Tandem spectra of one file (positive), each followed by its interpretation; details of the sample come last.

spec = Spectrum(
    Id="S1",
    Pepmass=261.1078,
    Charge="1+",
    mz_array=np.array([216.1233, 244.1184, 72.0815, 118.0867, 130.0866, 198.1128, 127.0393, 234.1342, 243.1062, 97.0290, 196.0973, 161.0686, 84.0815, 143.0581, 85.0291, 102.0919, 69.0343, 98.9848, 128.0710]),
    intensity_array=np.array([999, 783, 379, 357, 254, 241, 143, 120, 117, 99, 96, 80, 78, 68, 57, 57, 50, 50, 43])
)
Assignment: By mass alone: 130.0866 C6H12NO2+, 127.0393 C6H7O3+, 118.0867 C5H12NO2+, 102.0919 C5H12NO+, 97.0290 C5H5O2+, 85.0291 C4H5O2+, 84.0815 C5H10N+, 72.0815 C4H10N+, 69.0343 C4H5O+. Elutes at 117 s.

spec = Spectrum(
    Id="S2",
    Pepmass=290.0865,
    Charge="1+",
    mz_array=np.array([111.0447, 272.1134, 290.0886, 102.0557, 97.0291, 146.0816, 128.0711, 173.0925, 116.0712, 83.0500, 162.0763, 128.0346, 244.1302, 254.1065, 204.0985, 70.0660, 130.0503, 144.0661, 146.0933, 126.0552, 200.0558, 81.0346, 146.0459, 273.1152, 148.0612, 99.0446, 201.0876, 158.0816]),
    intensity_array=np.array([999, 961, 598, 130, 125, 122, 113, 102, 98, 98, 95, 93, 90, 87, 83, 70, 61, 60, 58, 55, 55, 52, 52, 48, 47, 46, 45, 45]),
    assignment=["C6H7O2+", "", "precursor", "C4H8NO2+", "C5H5O2+", "C6H12NO3+", "C6H10NO2+", "", "C5H10NO2+", "C5H7O+", "C6H12NO4+", "C5H6NO3+", "", "", "", "C4H8N+", "C5H8NO3+", "C6H10NO3+", "", "C6H8NO2+", "C8H10NO5+ (loss of C3H6O3)", "C5H5O+", "C5H8NO4+", "", "C5H10NO4+", "C5H7O2+", "", "C7H12NO3+"]
)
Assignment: Best ion formula, uncertain: C11H16NO8+. This ion alone may not settle the call. (p = 0.64). Elutes at 115 s.

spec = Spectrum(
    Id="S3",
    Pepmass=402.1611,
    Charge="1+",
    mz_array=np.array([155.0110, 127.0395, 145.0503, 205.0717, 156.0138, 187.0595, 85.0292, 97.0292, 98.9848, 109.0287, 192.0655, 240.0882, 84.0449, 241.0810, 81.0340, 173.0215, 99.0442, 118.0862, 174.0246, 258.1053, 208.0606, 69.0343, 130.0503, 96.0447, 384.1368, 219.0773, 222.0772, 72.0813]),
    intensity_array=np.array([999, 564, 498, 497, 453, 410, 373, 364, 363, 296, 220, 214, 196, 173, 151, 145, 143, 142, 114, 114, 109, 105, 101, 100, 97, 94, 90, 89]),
    assignment=["", "C6H7O3+", "C6H9O4+", "C8H13O6+", "", "", "C4H5O2+", "C5H5O2+", "", "C6H5O2+", "C10H10NO3+", "C11H14NO5+", "", "", "C5H5O+", "", "C5H7O2+", "", "C2H8NO8+", "", "C10H10NO4+", "C4H5O+", "", "", "", "", "C11H12NO4+", ""]
)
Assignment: The ion is C14H28NO12+. (p = 0.93). Elutes at 119 s.

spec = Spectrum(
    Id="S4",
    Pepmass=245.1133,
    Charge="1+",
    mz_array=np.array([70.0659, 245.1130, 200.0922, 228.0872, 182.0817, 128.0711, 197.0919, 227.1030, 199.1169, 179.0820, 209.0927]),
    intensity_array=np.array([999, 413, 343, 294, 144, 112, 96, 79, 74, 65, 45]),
    assignment=["C4H8N+", "precursor", "C9H14NO4+ (loss of CH3NO)", "C10H14NO5+ (loss of NH3)", "C9H12NO3+ (loss of CH5NO2)", "C6H10NO2+", "", "C10H15N2O4+ (loss of H2O)", "", "C9H11N2O2+ (loss of CH6O3)", "C10H13N2O3+ (loss of 2 H2O)"]
)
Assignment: Tentatively Prolylglutamic acid, O=C(O)CCC(NC(=O)C1CCCN1)C(=O)O or a related isomer (C10H16N2O5, [M+H]+). Likely class: Carboxylic acids and derivatives. (p = 0.51). Elutes at 120 s.
Structure candidates for C10H16N2O5 [M+H]+, most likely first: Prolylglutamic acid, O=C(O)CCC(NC(=O)C1CCCN1)C(=O)O, p=27% | none of these, p=73%

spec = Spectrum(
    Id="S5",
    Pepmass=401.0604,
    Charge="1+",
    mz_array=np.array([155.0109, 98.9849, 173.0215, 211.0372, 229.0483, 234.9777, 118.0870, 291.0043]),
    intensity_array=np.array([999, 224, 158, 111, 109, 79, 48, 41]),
    assignment=["C3H8O5P+", "H4O4P+", "C3H10O6P+", "C6H12O6P+", "C6H14O7P+", "C3H9O8P2+", "", "C6H13O9P2+"]
)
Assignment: [M+H]+ of C9H22O13P2; best candidate, uncertain: bis(glycerophospho)glycerol, O=P(O)(OCC(O)CO)OCC(O)COP(=O)(O)OCC(O)CO. Likely class: Organic phosphoric acids and derivatives. (p = 0.61). Elutes at 118 s.
Structure candidates for C9H22O13P2 [M+H]+, most likely first: bis(glycerophospho)glycerol, O=P(O)(OCC(O)CO)OCC(O)COP(=O)(O)OCC(O)CO, p=61% | O=P(O)(OCC(O)CO)OP(=O)(OCC(O)CO)OCC(O)CO, p=8% | none of these, p=31%

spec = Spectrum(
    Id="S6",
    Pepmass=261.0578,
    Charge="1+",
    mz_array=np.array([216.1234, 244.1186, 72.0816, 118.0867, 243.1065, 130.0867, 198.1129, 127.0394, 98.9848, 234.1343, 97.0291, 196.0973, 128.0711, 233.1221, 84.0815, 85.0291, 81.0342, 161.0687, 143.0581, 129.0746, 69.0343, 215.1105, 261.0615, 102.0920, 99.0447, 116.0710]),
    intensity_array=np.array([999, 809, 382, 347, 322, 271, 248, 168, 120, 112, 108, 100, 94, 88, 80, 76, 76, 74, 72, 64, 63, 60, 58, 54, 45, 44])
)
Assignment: By mass alone: 97.0291 C5H5O2+, 85.0291 C4H5O2+, 81.0342 C5H5O+, 69.0343 C4H5O+. Elutes at 121 s.

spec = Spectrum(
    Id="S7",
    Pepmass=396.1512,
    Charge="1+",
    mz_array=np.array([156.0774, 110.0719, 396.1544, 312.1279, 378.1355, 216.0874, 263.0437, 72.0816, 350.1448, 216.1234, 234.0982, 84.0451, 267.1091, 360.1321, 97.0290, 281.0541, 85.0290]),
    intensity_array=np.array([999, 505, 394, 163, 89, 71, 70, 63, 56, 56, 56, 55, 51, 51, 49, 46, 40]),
    assignment=["C6H10N3O2+", "C5H8N3+", "precursor", "", "", "C9H14NO5+", "", "C4H10N+", "", "C10H18NO4+", "C9H16NO6+", "C4H6NO+", "C11H15N4O4+", "C16H18N5O5+ (loss of 2 H2O)", "C5H5O2+", "", "C4H5O2+"]
)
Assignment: Ion C16H22N5O7+, likely [M+H-H2O]+ of C16H23N5O8; structure open. This scan alone may not settle the call. (p = 0.72). Elutes at 115 s.
Structure candidates, most likely first: NC(CCC(=O)O)C(=O)NC(CCC(=O)O)C(=O)NC(Cc1cnc[nH]1)C(=O)O as [M+H-H2O]+, p=23% | O=C(O)CCC(NC(=O)C1CCC(=O)N1)C(=O)NC(Cc1cnc[nH]1)C(=O)O as [M+H]+ (in silico), p=6% | none of these, p=71%

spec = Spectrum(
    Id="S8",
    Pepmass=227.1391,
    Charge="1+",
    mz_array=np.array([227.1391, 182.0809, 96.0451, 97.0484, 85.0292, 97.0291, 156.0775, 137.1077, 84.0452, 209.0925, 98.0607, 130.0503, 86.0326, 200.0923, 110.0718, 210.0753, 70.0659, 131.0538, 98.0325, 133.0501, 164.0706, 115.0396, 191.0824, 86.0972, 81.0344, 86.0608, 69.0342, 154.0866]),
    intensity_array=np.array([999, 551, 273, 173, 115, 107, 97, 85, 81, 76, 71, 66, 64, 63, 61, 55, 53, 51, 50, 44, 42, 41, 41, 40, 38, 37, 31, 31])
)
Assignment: Best ion formula, uncertain: C11H19N2O3+. Elutes at 121 s.

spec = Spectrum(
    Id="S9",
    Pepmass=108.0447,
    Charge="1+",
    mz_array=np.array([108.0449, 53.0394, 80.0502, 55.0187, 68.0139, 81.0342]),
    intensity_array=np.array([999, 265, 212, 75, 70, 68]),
    assignment=["precursor", "C4H5+ (loss of C2HNO)", "C5H6N+ (loss of CO)", "C3H3O+ (loss of C3H3N)", "C3H2NO+ (loss of C3H4)", "C5H5O+ (loss of HCN)"]
)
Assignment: Best ion formula, uncertain: C6H6NO+. (p = 0.86). Elutes at 121 s.
Structure candidates for C6H7NO2 [M+H-H2O]+, most likely first: 3-amino-4-hydroxycyclohexa-2,5-dien-1-one, NC1=CC(=O)C=CC1O, p=17% | 6-(hydroxymethyl)pyridin-3-ol, OCc1ccc(O)cn1, p=7% | 2-(hydroxymethyl)-3H-pyridin-4-one, O=C1C=CN=C(CO)C1, p=5% | none of these, p=71%

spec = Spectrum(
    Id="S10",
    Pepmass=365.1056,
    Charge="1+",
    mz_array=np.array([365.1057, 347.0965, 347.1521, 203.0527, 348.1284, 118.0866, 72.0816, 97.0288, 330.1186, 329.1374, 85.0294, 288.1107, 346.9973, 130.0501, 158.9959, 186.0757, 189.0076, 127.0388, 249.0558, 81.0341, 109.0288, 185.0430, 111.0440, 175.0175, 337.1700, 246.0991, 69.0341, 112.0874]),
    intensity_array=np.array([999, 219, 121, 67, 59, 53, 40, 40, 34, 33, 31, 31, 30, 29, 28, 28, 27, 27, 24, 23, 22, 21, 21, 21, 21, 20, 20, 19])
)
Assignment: Ion C12H22NaO11+, likely [M+Na]+ of C12H22O11; structure open. Elutes at 121 s.

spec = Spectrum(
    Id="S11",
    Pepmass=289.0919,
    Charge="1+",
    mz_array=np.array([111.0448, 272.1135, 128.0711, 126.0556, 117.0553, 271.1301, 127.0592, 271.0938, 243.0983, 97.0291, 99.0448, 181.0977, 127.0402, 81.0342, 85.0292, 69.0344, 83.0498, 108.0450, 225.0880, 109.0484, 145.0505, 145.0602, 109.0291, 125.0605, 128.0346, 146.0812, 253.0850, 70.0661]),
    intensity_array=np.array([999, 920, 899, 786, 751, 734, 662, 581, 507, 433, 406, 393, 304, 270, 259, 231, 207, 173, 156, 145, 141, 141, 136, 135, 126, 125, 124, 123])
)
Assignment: Precursor loses C6H10O5 to 127.0402, C6H12O6 to 109.0291. By mass alone: 145.0505 C6H9O4+, 128.0711 C6H10NO2+, 128.0346 C5H6NO3+, 126.0556 C6H8NO2+, 125.0605 C7H9O2+, 117.0553 C5H9O3+, 111.0448 C6H7O2+, 109.0291 C6H5O2+, 108.0450 C6H6NO+, 99.0448 C5H7O2+, 97.0291 C5H5O2+, 85.0292 C4H5O2+, 83.0498 C5H7O+, 81.0342 C5H5O+. Elutes at 115 s.

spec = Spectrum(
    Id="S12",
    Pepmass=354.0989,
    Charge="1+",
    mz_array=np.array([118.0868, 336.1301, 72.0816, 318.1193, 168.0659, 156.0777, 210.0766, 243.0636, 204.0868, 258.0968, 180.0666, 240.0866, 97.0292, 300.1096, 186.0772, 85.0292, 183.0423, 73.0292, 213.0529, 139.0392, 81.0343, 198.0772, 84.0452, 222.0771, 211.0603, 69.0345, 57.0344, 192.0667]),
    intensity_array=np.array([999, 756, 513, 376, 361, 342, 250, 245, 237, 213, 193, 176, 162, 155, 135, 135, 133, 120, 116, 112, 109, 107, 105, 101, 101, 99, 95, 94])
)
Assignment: By mass alone: 168.0659 C8H10NO3+, 156.0777 C6H10N3O2+, 139.0392 C7H7O3+, 118.0868 C5H12NO2+, 97.0292 C5H5O2+, 85.0292 C4H5O2+, 84.0452 C4H6NO+, 81.0343 C5H5O+, 73.0292 C3H5O2+, 72.0816 C4H10N+. Elutes at 118 s.

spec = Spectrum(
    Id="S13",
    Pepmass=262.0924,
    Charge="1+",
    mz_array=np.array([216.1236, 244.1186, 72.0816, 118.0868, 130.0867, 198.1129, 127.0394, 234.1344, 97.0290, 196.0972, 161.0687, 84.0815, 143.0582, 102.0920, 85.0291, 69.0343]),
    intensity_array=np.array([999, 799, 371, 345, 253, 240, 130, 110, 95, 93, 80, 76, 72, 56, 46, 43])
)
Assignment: By mass alone: 130.0867 C6H12NO2+, 127.0394 C6H7O3+, 118.0868 C5H12NO2+, 102.0920 C5H12NO+, 97.0290 C5H5O2+, 84.0815 C5H10N+, 72.0816 C4H10N+. Elutes at 120 s.

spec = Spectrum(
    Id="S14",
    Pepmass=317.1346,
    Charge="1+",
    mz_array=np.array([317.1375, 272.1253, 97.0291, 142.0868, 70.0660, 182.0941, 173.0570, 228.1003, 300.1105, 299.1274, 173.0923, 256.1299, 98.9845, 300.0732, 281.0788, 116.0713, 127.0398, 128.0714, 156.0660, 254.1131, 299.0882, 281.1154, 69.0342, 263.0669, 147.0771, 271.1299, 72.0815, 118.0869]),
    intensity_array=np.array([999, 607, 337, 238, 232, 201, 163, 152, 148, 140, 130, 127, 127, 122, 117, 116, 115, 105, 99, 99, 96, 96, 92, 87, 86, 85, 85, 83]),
    assignment=["precursor", "", "C5H5O2+", "C7H12NO2+", "C4H8N+", "C10H14O3+•", "C6H9N2O4+", "C11H16O5+•", "", "", "C7H13N2O3+", "", "", "", "", "C5H10NO2+", "C6H7O3+", "C6H10NO2+", "C7H10NO3+", "", "", "C13H17N2O5+ (loss of 2 H2O)", "C4H5O+", "", "C5H11N2O3+", "C12H19N2O5+ (loss of CH2O2)", "C4H10N+", "C5H12NO2+"]
)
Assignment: Best ion formula, uncertain: C13H21N2O7+. This ion alone may not settle the call. (p = 0.55). Elutes at 119 s.

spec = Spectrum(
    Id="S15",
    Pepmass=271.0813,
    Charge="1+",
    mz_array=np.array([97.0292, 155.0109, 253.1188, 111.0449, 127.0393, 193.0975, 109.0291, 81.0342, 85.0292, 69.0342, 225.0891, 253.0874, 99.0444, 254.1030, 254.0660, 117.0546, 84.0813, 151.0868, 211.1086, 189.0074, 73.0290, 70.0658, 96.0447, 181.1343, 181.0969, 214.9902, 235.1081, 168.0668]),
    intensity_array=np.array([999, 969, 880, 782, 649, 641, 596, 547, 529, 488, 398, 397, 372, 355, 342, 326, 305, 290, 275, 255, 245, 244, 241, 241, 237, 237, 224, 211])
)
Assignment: Precursor loses C6H10O5 to 109.0291. By mass alone: 168.0668 C8H10NO3+, 151.0868 C8H11N2O+, 127.0393 C6H7O3+, 117.0546 C5H9O3+, 111.0449 C6H7O2+, 109.0291 C6H5O2+, 99.0444 C5H7O2+, 97.0292 C5H5O2+, 96.0447 C5H6NO+, 85.0292 C4H5O2+, 84.0813 C5H10N+, 81.0342 C5H5O+, 73.0290 C3H5O2+, 70.0658 C4H8N+, 69.0342 C4H5O+. Elutes at 121 s.

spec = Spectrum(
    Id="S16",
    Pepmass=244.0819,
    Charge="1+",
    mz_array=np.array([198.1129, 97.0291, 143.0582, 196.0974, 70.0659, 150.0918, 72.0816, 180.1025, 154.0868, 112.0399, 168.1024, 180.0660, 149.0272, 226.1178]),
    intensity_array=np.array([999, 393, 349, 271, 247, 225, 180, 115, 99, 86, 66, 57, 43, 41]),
    assignment=["", "C5H5O2+", "", "", "C4H8N+", "", "C4H10N+", "", "C8H12NO2+ (loss of C2H2O4)", "C5H6NO2+", "", "C9H10NO3+ (loss of CH2O2 + H2O)", "", ""]
)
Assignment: Best ion formula, uncertain: C10H14NO6+. This ion alone may not settle the call. (p = 0.71). Elutes at 116 s.

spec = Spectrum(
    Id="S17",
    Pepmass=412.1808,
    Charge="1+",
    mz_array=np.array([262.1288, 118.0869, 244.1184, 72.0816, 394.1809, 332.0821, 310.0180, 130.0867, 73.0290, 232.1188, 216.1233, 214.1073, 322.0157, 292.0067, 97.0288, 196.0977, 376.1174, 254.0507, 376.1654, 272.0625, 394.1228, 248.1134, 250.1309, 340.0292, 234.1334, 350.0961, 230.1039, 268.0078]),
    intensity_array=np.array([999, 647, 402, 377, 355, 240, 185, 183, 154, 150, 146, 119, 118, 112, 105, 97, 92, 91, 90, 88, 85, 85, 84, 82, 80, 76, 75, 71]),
    assignment=["C11H20NO6+", "C5H12NO2+", "C11H18NO5+", "C4H10N+", "", "", "", "C6H12NO2+", "C3H5O2+", "C10H18NO5+", "C10H18NO4+", "", "", "", "C5H5O2+", "C10H14NO3+", "", "", "", "C7H14NO10+", "", "C10H18NO6+", "", "", "", "", "C10H16NO5+", ""]
)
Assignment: Ion C16H30NO11+, likely [M+H]+ of C16H29NO11; structure open. Likely class: Carboxylic acids and derivatives. (p = 0.90). Elutes at 118 s.

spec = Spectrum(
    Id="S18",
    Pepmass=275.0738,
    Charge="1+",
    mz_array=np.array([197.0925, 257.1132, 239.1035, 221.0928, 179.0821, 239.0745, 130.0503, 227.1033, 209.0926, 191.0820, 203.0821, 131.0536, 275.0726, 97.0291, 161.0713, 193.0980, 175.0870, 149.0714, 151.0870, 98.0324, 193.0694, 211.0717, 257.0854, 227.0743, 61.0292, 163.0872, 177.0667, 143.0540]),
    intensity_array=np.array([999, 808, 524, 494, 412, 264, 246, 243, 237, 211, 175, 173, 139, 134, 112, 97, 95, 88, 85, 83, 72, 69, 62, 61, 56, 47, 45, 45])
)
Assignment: The ion is C9H16NaO8+. This ion alone may not settle the call. Much of the strong signal is not assigned to this ion. Elutes at 116 s.

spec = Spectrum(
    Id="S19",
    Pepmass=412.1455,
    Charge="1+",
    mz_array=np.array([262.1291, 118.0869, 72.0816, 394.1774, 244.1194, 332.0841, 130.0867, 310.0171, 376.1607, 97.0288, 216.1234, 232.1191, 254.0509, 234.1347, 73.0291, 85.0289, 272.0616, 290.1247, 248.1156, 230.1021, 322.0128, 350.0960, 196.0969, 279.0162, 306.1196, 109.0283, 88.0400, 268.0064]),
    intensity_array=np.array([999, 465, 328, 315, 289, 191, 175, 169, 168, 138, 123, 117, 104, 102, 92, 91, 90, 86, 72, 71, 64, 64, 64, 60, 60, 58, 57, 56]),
    assignment=["C11H20NO6+", "C5H12NO2+", "C4H10N+", "", "C11H18NO5+", "C9H18NO12+ (loss of C6H8)", "C6H12NO2+", "C9H10O12+•", "", "C5H5O2+", "C10H18NO4+", "C10H18NO5+", "C7H12NO9+", "C10H20NO5+", "C3H5O2+", "C4H5O2+", "C7H14NO10+", "C12H20NO7+", "", "", "", "", "C10H14NO3+", "", "C12H20NO8+", "C6H5O2+", "C3H6NO2+", ""]
)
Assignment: Best ion formula, uncertain: C15H26NO12+. (p = 0.51). Elutes at 118 s.

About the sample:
Source given for the study: cereal vinegar sediment (food)
Instrument: Q Exactive HF-X
Extract: 80% methanol
Method: positive mode, HSS T3, Q Exactive HF-X
Material: cereal vinegar sediment
Title: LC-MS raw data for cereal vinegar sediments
